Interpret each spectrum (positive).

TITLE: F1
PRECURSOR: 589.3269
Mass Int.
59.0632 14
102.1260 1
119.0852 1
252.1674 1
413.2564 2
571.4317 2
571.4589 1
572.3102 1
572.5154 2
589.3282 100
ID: Ion formula probably C35H45N2O6+. Another ion of the same compound would help confirm this. RT = 211 s

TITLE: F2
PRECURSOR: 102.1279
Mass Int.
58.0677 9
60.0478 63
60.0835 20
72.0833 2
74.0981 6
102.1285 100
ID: Ion formula probably C6H16N+. RT = 212 s

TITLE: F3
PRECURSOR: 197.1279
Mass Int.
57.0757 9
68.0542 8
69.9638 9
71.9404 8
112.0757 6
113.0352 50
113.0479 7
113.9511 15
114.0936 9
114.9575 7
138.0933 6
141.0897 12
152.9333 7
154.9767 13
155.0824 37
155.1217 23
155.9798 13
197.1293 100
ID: Ion formula probably C10H17N2O2+. This scan alone may not settle the call. RT = 213 s

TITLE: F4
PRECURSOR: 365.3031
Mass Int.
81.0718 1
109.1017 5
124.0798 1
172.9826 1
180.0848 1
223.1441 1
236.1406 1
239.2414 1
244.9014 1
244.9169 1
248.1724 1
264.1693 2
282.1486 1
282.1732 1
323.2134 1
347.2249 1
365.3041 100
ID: Ion formula probably C21H42NaO3+. Another ion of the same compound would help confirm this. RT = 213 s

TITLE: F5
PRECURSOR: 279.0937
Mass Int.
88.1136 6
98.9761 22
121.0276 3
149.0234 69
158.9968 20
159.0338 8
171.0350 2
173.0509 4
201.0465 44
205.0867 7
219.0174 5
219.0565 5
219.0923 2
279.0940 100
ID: Ion formula C18H16OP+; adduct and structure open. RT = 215 s

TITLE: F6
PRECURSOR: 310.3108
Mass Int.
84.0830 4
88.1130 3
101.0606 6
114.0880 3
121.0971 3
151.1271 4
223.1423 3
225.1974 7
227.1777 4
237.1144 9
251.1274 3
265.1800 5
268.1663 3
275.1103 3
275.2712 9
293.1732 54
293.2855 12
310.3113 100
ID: Ion formula probably C20H40NO+. RT = 215 s

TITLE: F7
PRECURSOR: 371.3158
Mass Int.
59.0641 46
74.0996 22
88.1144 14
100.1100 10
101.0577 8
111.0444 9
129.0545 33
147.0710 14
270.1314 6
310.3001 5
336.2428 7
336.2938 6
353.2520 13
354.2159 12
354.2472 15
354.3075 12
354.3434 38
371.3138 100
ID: Fragments with one fitting formula: 111.0444 C6H7O2+. No formula scored well. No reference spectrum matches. RT = 216 s

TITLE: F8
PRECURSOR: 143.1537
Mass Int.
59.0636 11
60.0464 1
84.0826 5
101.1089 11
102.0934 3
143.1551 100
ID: Ion formula probably C8H19N2+. The call may need more than this one scan. RT = 217 s

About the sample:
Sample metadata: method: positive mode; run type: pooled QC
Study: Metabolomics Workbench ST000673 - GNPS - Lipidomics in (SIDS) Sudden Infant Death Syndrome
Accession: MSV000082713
